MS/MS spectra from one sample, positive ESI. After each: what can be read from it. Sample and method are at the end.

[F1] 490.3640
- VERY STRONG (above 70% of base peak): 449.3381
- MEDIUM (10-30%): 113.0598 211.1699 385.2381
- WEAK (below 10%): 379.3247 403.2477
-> Fragments with one fitting formula: 113.0598 C6H9O2+. No formula scored well. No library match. RT = 8.0 min

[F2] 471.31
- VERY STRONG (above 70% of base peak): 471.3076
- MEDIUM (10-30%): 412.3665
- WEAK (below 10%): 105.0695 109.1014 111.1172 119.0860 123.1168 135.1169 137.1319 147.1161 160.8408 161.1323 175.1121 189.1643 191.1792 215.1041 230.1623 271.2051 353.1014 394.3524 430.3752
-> Fragments with one fitting formula: 161.1323 C12H17+, 147.1161 C11H15+, 137.1319 C10H17+, 135.1169 C10H15+, 123.1168 C9H15+, 119.0860 C9H11+, 111.1172 C8H15+, 109.1014 C8H13+, 105.0695 C8H9+. No formula scored well. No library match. RT = 8.0 min

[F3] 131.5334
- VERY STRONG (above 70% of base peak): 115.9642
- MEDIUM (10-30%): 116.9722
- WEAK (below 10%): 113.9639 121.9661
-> Reads as inorganic or metal-containing ion. Estimated probability 0.80. RT = 8.0 min

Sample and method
Organisms in the study include: Homo sapiens, Felis catus
Mass spectrometer: qExactive
Preparation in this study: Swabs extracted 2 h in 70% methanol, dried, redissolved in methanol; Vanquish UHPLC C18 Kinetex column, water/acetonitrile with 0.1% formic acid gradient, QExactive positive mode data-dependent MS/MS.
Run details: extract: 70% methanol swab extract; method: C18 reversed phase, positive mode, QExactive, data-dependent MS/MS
Dataset: Fermentation Festival Samples GNPS
